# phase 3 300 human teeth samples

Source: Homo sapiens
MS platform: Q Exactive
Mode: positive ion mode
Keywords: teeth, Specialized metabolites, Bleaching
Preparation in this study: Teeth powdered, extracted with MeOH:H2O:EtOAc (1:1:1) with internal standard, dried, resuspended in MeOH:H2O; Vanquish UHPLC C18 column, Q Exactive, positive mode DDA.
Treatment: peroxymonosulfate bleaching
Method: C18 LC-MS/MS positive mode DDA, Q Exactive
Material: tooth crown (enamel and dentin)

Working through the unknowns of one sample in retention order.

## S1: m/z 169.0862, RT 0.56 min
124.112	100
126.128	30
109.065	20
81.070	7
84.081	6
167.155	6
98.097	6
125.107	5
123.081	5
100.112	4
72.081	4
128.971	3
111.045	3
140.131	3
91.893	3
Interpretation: Tentative composition C9H13O3+. Much of the strong signal is not assigned to this ion.

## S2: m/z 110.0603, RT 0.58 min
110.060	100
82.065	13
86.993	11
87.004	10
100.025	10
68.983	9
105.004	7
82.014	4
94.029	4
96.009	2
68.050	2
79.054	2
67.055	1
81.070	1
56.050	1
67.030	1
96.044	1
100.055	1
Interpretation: The ion is C6H8NO+. This scan alone may not settle the call.

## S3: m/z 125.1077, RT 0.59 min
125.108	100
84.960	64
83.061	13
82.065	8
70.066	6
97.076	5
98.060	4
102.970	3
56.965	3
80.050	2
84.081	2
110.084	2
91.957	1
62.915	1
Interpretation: Tentative composition C7H13N2+.

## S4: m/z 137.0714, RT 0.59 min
98.060	100	C5H8NO+ (loss of C2HN)
70.065	41	C4H8N+ (loss of C3HNO)
111.968	32
85.076	25
94.065	24	C6H8N+ (loss of HNCO)
82.065	23	C5H8N+ (loss of C2HNO)
84.056	23
55.055	19	C4H7+ (loss of C3H2N2O)
91.892	17
112.076	16
95.885	16
80.992	15
Interpretation: Tentative composition C7H9N2O+. (p = 0.77)

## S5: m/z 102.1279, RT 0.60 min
102.128	100	precursor
74.097	12	C4H12N+ (loss of C2H4)
58.066	3	C3H8N+ (loss of C3H8)
72.081	3	C4H10N+ (loss of C2H6)
60.045	2
71.049	2
56.965	2
84.081	2
84.960	1
78.998	1
60.987	1
70.013	1
58.068	1
Interpretation: Tentatively Triethylamine, CCN(CC)CC (C6H15N, [M+H]+). Likely class: Organonitrogen compounds. This scan alone may not settle the call. (p = 0.52).
Ranked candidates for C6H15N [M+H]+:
- Triethylamine, CCN(CC)CC (0.52)
- none of these (0.48)

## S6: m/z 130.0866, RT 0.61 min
71.050	100	C4H7O+ (loss of C2H5NO)
98.060	77	C5H8NO+ (loss of CH4O)
130.087	31	precursor
56.050	22	C3H6N+ (loss of C3H6O2)
70.066	15	C4H8N+ (loss of C2H4O2)
88.953	8
97.008	8
55.018	7	C3H3O+ (loss of C3H9NO)
113.060	6	C6H9O2+ (loss of NH3)
85.065	4	C5H9O+ (loss of CH3NO)
88.076	4	C4H10NO+ (loss of C2H2O)
87.044	4	C4H7O2+ (loss of C2H5N)
72.081	4	C4H10N+ (loss of C2H2O2)
99.044	4	C5H7O2+ (loss of CH5N)
89.940	4
55.055	4
71.930	3
84.081	3
Interpretation: C6H12NO2+; most likely C6H11NO2 as [M+H]+. No structure assigned. (p = 0.78)

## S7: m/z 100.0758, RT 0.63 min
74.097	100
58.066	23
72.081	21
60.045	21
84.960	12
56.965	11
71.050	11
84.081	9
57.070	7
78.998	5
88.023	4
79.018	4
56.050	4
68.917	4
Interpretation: The ion is C5H10NO+. Much of the strong signal is not assigned to this ion.

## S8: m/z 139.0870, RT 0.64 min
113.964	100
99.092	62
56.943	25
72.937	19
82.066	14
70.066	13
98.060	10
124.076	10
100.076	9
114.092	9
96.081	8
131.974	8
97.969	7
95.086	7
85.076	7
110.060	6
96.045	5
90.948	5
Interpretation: Tentative composition C7H11N2O+. Much of the strong signal is not assigned to this ion.

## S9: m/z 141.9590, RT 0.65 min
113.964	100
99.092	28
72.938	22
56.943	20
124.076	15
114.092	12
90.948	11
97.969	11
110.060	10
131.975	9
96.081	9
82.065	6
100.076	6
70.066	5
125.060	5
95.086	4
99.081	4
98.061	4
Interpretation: Probably not a sample metabolite as such: iron adduct ion, FeC3H4NO2+. (p = 0.97)

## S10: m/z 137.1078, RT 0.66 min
137.108	100	precursor
81.070	3	C6H9+ (loss of C2H4N2)
95.061	3	C5H7N2+ (loss of C3H6)
120.045	3
109.077	2	C6H9N2+ (loss of C2H4)
96.044	2
94.065	1	C6H8N+ (loss of C2H5N)
52.893	1
Interpretation: Tentative composition C8H13N2+. (p = 0.77)

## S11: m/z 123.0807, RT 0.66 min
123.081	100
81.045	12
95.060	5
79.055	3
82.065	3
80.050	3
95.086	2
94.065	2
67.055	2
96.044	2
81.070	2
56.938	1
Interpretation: C8H11O+; most likely C8H10O as [M+H]+. No structure assigned.

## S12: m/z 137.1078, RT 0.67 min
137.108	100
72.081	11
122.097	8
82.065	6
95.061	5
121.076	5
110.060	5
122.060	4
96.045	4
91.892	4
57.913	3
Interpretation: Tentative composition C8H13N2+.

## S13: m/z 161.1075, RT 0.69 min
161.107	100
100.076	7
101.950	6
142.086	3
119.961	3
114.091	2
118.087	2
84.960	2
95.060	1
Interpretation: The ion is C10H13N2+. This scan alone may not settle the call.

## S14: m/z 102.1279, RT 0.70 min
102.128	100	precursor
74.097	14	C4H12N+ (loss of C2H4)
60.045	13
58.066	4	C3H8N+ (loss of C3H8)
84.960	2
72.081	2	C4H10N+ (loss of C2H6)
56.965	1
60.081	1	C3H10N+ (loss of C3H6)
84.045	1
74.060	1
57.071	1	C4H9+ (loss of C2H7N)
70.888	1
Interpretation: Tentative composition C6H16N+. Likely class: Organonitrogen compounds. (p = 0.66).
Ranked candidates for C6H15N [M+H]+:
- Triethylamine, CCN(CC)CC (0.39)
- none of these (0.61)

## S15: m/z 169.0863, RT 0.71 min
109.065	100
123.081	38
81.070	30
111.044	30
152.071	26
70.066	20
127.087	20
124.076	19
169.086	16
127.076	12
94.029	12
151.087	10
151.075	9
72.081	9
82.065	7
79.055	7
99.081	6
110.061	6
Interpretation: Precursor loses C2H2O to 127.076, C2H4O2 to 109.065. Fragments with one fitting formula: 127.087 C6H11N2O+, 127.076 C7H11O2+, 124.076 C7H10NO+, 111.044 C6H7O2+, 110.061 C6H8NO+, 109.065 C7H9O+, 99.081 C6H11O+, 94.029 C5H4NO+, 81.070 C6H9+, 79.055 C6H7+. No confident formula. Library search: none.

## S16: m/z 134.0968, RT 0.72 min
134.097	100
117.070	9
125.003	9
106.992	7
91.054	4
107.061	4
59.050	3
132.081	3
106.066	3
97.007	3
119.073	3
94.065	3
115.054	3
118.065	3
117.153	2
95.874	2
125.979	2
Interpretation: The ion is C9H12N+.

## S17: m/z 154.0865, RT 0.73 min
138.092	100
70.066	93	C4H8N+ (loss of C4H4O2)
114.055	71	C5H8NO2+ (loss of C3H4)
86.097	69
97.065	63	C6H9O+ (loss of C2H3NO)
138.055	52	C7H8NO2+ (loss of CH4)
110.061	49	C6H8NO+ (loss of C2H4O)
112.076	34	C6H10NO+ (loss of C2H2O)
95.086	31	C7H11+ (loss of CHNO2)
99.044	27	C5H7O2+ (loss of C3H5N)
98.060	26	C5H8NO+ (loss of C3H4O)
139.087	23
111.081	22	C7H11O+ (loss of HNCO)
83.049	21	C5H7O+ (loss of C3H5NO)
127.123	17
93.070	15	C7H9+ (loss of CH3NO2)
113.071	14
55.055	14	C4H7+ (loss of C4H5NO2)
Interpretation: Tentative composition C8H12NO2+. (p = 0.89)

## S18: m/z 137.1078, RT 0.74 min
137.108	100	precursor
94.065	3	C6H8N+ (loss of C2H5N)
109.076	3	C6H9N2+ (loss of C2H4)
95.060	3	C5H7N2+ (loss of C3H6)
94.029	2
81.045	2	C4H5N2+ (loss of C4H8)
81.070	2	C6H9+ (loss of C2H4N2)
120.081	1	C8H10N+ (loss of NH3)
110.060	1
96.068	1
108.069	1	C6H8N2+•
91.054	1	C7H7+ (loss of CH6N2)
96.044	1
109.053	1
95.085	1	C7H11+ (loss of CH2N2)
80.905	1
68.050	1	C4H6N+ (loss of C4H7N)
85.878	1
Interpretation: C8H13N2+; most likely C8H12N2 as [M+H]+. No structure assigned. (p = 0.81).
Ranked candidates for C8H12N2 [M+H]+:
- 2-Methyl-3-propylpyrazine, CCCc1nccnc1C (0.07)
- 6,7,8,9-tetrahydro-4H-pyrido[1,2-a]pyrimidine, C1=CN=C2CCCCN2C1 (0.07)
- 2-Methyl-5-propylpyrazine, CCCc1cnc(C)cn1 (0.05)
- none of these (0.81)

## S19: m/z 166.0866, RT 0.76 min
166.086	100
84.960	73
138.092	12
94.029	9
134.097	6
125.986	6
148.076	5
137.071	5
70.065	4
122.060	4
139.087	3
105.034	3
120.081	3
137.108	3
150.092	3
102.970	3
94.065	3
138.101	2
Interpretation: The ion is C9H12NO2+.

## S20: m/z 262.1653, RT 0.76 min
169.086	100	C9H13O3+ (loss of C3H11NO2)
101.060	42	C5H9O2+
70.066	20
109.065	19	C7H9O+
123.081	18
121.101	10	C9H13+
99.055	9
244.145	8
97.065	8	C6H9O+
165.102	7
72.081	7
135.092	7
246.124	6
120.081	6
167.108	6
205.771	6
Interpretation: C12H24NO5+; most likely C12H20O5 as [M+NH4]+. No structure assigned. (p = 0.84)

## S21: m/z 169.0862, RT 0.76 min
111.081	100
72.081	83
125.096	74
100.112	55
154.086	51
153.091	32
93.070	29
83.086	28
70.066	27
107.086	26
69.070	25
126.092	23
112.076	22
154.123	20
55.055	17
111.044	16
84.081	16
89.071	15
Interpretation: Precursor loses CO2 to 125.096, C3H2O3 to 83.086. Fragments with one fitting formula: 125.096 C8H13O+, 112.076 C6H10NO+, 111.081 C7H11O+, 111.044 C6H7O2+, 107.086 C8H11+, 93.070 C7H9+, 89.071 C3H9N2O+, 83.086 C6H11+, 69.070 C5H9+, 55.055 C4H7+. No confident formula. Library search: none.

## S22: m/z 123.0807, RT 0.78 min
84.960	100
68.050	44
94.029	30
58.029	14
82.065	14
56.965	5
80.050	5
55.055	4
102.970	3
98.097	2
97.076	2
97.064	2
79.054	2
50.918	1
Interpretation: The ion is C8H11O+. This scan alone may not settle the call. Much of the strong signal is not assigned to this ion.

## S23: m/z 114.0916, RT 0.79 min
114.092	100	precursor
72.937	56
58.066	55	C3H8N+ (loss of C3H4O)
55.055	21	C4H7+ (loss of C2H5NO)
58.029	19	C2H4NO+ (loss of C4H8)
96.081	17	C6H10N+ (loss of H2O)
57.034	17	C3H5O+ (loss of C3H7N)
70.066	17	C4H8N+ (loss of C2H4O)
86.060	14	C4H8NO+ (loss of C2H4)
97.065	12	C6H9O+ (loss of NH3)
71.029	11
68.050	10	C4H6N+ (loss of C2H6O)
90.948	10
72.081	9	C4H10N+ (loss of C2H2O)
69.070	7	C5H9+ (loss of CH3NO)
83.049	5	C5H7O+ (loss of CH5N)
83.086	4
60.951	3
Interpretation: The ion is C6H12NO+. (p = 1.00)

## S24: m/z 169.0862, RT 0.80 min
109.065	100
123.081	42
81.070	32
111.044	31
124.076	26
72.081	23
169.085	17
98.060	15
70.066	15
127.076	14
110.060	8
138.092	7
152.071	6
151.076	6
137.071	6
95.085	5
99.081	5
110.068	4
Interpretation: Precursor loses C2H2O to 127.076, C2H4O2 to 109.065. Fragments with one fitting formula: 137.071 C7H9N2O+, 127.076 C7H11O2+, 124.076 C7H10NO+, 111.044 C6H7O2+, 110.060 C6H8NO+, 109.065 C7H9O+, 98.060 C5H8NO+, 81.070 C6H9+. No confident formula. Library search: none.

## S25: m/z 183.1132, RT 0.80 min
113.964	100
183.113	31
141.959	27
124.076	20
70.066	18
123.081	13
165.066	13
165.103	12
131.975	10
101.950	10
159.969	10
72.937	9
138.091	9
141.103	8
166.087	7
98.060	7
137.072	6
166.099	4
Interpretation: Tentative composition C9H15N2O2+. This scan alone may not settle the call. Much of the strong signal is not assigned to this ion.
